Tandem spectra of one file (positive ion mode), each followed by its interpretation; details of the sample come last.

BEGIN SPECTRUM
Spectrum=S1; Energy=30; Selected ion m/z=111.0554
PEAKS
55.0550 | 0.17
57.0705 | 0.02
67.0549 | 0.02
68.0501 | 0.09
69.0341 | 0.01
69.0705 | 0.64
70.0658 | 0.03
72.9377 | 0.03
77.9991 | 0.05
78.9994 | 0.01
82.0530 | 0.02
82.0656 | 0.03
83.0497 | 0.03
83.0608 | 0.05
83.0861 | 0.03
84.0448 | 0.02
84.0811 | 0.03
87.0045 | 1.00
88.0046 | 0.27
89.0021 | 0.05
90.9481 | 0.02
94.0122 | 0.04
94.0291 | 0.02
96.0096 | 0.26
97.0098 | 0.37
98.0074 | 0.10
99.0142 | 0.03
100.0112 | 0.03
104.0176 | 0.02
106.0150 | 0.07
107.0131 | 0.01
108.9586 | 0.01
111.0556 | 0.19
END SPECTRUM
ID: Tentative composition C5H7N2O+. Another ion of the same compound would help confirm this. Some main peaks are unassigned, so the spectrum may be mixed. The spectrum may be mixed. RT 11.4 min.

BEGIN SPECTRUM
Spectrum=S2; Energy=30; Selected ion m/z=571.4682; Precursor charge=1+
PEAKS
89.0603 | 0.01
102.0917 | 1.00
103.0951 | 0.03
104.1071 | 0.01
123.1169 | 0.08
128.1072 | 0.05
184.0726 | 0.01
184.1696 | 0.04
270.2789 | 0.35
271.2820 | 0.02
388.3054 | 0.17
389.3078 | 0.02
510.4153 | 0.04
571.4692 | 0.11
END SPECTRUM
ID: Tentative composition C32H63N2O6+. RT 11.4 min.
Peak formulas, by exact mass: 571.4692 precursor | 388.3054 C21H42NO5+ | 270.2789 C17H36NO+ | 184.1696 C11H22NO+ | 128.1072 C7H14NO+ | 123.1169 C9H15+ | 102.0917 C5H12NO+

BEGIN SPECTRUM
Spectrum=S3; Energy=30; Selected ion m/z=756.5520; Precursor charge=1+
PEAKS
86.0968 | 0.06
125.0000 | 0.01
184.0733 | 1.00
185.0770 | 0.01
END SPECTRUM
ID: Likely formula C42H78NO8P ([M+H]+, ion C42H79NO8P+). Likely class: Glycerophospholipids. RT 11.5 min.
Peak formulas, by exact mass: 184.0733 C5H15NO4P+ | 86.0968 C5H12N+

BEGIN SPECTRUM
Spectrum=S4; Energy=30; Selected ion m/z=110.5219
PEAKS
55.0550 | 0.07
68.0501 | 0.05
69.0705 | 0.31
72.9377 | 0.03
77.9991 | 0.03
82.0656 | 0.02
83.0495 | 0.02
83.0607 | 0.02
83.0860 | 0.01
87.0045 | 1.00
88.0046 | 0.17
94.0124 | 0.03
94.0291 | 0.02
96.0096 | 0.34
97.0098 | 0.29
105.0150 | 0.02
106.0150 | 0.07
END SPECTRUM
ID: Formula: undetermined. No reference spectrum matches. The spectrum may be mixed. RT 11.6 min.

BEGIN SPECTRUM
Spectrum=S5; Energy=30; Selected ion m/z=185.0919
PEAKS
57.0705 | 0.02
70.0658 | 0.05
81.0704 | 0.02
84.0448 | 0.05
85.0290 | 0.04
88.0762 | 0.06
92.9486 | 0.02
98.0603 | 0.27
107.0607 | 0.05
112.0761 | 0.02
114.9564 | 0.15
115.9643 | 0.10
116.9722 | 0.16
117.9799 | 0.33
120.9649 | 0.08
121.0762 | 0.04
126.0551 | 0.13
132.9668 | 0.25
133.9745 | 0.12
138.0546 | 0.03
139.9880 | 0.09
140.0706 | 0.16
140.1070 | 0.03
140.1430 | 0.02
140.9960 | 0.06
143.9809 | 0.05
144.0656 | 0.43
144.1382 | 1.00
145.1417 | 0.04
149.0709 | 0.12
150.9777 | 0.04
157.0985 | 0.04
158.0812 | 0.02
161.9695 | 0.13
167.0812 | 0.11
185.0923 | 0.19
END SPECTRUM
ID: Composition C8H13N2O3+; not identified further. Some main peaks are unassigned, so the spectrum may be mixed. The spectrum may be mixed. RT 11.8 min.

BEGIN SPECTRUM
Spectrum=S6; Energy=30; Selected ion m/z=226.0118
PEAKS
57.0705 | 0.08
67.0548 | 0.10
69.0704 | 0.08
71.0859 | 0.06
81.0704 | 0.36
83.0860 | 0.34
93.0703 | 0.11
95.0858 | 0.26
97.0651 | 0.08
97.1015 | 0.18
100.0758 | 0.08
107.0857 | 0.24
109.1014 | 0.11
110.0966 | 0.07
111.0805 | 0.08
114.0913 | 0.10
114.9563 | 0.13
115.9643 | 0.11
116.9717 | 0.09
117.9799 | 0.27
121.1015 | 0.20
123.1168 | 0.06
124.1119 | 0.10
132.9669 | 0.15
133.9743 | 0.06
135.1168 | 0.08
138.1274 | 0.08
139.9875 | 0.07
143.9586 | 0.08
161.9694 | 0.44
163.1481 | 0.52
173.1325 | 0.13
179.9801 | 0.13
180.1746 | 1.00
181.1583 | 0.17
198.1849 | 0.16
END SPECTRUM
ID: Formula: undetermined. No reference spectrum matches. The spectrum may be mixed. RT 11.8 min.

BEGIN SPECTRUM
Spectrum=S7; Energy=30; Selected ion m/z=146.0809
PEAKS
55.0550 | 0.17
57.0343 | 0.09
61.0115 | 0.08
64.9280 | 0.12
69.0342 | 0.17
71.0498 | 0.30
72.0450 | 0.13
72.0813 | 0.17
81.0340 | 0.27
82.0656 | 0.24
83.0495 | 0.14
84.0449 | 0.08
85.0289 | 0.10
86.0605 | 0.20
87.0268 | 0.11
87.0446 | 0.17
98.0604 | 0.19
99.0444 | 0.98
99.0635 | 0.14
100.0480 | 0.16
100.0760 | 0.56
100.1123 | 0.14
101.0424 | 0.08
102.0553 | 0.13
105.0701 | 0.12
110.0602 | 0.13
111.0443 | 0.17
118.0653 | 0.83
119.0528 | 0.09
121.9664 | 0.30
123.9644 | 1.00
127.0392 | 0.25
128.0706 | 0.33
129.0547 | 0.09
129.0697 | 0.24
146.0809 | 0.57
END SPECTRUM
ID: Composition C6H12NO3+; not identified further. RT 11.8 min.
Peak formulas, by exact mass: 146.0809 precursor | 129.0547 C6H9O3+ | 128.0706 C6H10NO2+ | 111.0443 C6H7O2+ | 110.0602 C6H8NO+ | 102.0553 C4H8NO2+ | 100.0760 C5H10NO+ | 99.0444 C5H7O2+ | 98.0604 C5H8NO+ | 87.0446 C4H7O2+ | 86.0605 C4H8NO+ | 85.0289 C4H5O2+ | 84.0449 C4H6NO+ | 83.0495 C5H7O+ | 82.0656 C5H8N+ | 81.0340 C5H5O+ | 72.0813 C4H10N+ | 72.0450 C3H6NO+ | 71.0498 C4H7O+ | 69.0342 C4H5O+ | 57.0343 C3H5O+ | 55.0550 C4H7+

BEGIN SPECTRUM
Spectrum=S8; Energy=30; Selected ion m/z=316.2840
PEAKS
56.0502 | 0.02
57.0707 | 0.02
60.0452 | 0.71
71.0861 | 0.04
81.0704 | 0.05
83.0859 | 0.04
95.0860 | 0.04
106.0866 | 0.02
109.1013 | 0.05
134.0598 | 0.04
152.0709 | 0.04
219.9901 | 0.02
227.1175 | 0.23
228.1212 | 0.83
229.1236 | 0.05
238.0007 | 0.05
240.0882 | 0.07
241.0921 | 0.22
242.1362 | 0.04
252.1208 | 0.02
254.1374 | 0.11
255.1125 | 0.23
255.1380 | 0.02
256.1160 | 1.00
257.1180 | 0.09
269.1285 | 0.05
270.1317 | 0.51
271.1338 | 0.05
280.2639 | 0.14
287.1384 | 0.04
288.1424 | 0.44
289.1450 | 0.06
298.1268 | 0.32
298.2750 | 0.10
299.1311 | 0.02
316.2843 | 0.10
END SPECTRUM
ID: Tentative composition C18H38NO3+. Some main peaks are unassigned, so the spectrum may be mixed. The spectrum may be mixed. RT 11.8 min.

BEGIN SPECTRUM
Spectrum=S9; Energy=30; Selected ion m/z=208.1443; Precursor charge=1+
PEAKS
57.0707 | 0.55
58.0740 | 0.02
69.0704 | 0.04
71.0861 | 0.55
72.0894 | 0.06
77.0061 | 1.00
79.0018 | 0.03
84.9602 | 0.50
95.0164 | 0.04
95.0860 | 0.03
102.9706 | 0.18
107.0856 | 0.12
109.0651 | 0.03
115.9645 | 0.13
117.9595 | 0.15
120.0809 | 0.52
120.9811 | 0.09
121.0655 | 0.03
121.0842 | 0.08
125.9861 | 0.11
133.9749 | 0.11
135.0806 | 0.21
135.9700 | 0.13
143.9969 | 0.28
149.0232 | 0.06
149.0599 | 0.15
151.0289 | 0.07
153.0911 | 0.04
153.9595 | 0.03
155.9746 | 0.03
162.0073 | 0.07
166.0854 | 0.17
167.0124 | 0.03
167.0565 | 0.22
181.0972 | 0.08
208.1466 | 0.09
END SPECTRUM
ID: By mass alone: 135.0806 C9H11O+, 120.0809 C8H10N+, 107.0856 C8H11+, 71.0861 C5H11+. Often a marker: 120.0809 (phenylalanine immonium); isomers are possible. Formula: undetermined. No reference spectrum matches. The spectrum may be mixed. RT 11.9 min.

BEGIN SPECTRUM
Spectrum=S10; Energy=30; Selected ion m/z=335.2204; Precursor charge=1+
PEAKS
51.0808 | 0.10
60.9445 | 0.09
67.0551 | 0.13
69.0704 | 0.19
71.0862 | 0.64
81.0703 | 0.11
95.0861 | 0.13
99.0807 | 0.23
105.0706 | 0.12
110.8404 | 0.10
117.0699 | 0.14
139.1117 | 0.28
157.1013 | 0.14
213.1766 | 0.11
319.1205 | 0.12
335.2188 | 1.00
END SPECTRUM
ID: Candidate ion formulas, none certain: C20H31O4+ 0.68. If C20H31O4+: main product ions: 157.1013 C12H13+, 139.1117 C9H15O+, 117.0699 C9H9+, 105.0706 C8H9+, 99.0807 C6H11O+, 95.0861 C7H11+, 81.0703 C6H9+, 71.0862 C5H11+, 69.0704 C5H9+, 67.0551 C5H7+. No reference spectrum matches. RT 11.9 min.

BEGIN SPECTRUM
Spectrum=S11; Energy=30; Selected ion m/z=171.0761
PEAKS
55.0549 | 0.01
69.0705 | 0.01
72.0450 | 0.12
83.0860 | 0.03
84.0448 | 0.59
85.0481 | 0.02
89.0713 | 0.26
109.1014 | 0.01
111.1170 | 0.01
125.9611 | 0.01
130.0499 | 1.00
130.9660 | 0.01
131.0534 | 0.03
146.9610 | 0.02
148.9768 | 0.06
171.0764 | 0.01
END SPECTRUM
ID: [M+H-H2O]+ of C7H12N2O4; best candidate, uncertain: Aceglutamide, CC(=O)NC(CCC(N)=O)C(=O)O. The spectrum may be mixed. RT 12.0 min.
Chance of each structure for C7H12N2O4 [M+H-H2O]+: 0.54 Aceglutamide, CC(=O)NC(CCC(N)=O)C(=O)O | 0.46 not listed
Peak formulas, by exact mass: 171.0764 precursor | 130.0499 C5H8NO3+ | 89.0713 C3H9N2O+ | 84.0448 C4H6NO+ | 72.0450 C3H6NO+

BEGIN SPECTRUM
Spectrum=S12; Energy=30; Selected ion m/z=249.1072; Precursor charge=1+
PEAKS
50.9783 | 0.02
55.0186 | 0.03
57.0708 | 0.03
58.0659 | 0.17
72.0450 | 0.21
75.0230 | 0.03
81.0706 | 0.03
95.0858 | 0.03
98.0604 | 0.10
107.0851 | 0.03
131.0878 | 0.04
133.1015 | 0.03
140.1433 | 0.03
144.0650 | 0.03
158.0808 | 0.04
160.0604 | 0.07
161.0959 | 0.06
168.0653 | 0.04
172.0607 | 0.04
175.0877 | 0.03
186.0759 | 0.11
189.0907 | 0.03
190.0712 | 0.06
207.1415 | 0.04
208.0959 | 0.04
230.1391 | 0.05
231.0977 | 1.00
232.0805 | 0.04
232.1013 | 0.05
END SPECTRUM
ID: Likely formula C9H16N2O6 ([M+H]+, ion C9H17N2O6+). RT 12.0 min.
Peak formulas, by exact mass: 231.0977 C9H15N2O5+ | 190.0712 C7H12NO5+ | 186.0759 C8H12NO4+ | 172.0607 C7H10NO4+ | 160.0604 C6H10NO4+ | 158.0808 C7H12NO3+ | 98.0604 C5H8NO+ | 72.0450 C3H6NO+ | 58.0659 C3H8N+

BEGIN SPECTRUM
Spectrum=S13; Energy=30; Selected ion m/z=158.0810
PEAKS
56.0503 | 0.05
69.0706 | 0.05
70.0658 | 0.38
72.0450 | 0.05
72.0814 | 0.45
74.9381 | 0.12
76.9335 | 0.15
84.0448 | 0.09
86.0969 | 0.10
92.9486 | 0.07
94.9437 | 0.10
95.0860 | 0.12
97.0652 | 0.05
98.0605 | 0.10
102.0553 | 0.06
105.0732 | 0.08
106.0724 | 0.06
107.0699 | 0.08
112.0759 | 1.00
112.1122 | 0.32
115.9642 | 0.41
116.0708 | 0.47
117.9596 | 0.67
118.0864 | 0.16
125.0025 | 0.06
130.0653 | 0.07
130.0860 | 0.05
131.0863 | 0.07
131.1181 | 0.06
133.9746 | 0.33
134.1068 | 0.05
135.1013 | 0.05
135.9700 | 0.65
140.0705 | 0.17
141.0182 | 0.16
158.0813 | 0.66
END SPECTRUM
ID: Composition C7H12NO3+; not identified further. The spectrum may be mixed. RT 12.2 min.

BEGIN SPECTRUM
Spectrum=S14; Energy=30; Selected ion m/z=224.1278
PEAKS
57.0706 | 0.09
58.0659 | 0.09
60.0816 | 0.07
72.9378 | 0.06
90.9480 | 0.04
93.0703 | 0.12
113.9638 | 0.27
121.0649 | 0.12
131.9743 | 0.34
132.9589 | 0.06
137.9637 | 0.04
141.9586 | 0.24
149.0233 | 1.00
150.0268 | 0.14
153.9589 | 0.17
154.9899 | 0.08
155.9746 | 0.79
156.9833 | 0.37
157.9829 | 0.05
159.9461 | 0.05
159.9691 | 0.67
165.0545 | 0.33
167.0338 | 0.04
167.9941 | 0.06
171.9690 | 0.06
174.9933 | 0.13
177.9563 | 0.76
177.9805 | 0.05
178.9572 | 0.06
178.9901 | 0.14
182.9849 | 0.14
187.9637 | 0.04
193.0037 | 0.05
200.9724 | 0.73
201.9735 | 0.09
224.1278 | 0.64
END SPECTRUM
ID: Tentative composition C12H18NO3+. The call may need more than this one scan. Some main peaks are unassigned, so the spectrum may be mixed. The spectrum may be mixed. RT 12.2 min.

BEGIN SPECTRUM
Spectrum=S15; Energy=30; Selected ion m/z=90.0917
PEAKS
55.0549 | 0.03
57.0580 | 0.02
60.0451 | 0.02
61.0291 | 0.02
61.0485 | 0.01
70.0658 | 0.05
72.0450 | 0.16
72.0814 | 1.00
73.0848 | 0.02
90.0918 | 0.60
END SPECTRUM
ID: [M+H]+ of C4H11NO, probably Dimethylethanolamine, CN(C)CCO. Likely class: Organonitrogen compounds. The spectrum may be mixed. RT 12.2 min.
Chance of each structure for C4H11NO [M+H]+: 0.76 Dimethylethanolamine, CN(C)CCO | 0.24 not listed
Peak formulas, by exact mass: 90.0918 precursor | 72.0814 C4H10N+

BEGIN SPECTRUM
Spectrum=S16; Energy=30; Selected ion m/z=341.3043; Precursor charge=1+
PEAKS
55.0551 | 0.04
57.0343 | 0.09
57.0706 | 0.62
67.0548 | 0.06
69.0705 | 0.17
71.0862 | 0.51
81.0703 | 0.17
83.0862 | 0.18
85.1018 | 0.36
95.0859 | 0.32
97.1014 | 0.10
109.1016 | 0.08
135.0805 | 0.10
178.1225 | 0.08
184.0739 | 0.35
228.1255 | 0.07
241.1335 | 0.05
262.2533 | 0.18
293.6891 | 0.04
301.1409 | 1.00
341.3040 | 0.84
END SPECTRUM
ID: By mass alone: 135.0805 C9H11O+, 109.1016 C8H13+, 97.1014 C7H13+, 95.0859 C7H11+, 85.1018 C6H13+, 83.0862 C6H11+, 81.0703 C6H9+, 71.0862 C5H11+, 69.0705 C5H9+, 67.0548 C5H7+. Formula: undetermined. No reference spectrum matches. RT 12.2 min.

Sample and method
Species: Mus musculus
MS platform: Thermo Q Exactive Orbitrap
Run details: strain: C57BL/6; material: kidney; treatment: unilateral ischemia-reperfusion (UIR); method: positive mode; time: day 21 after surgery; surgery: UIR
Data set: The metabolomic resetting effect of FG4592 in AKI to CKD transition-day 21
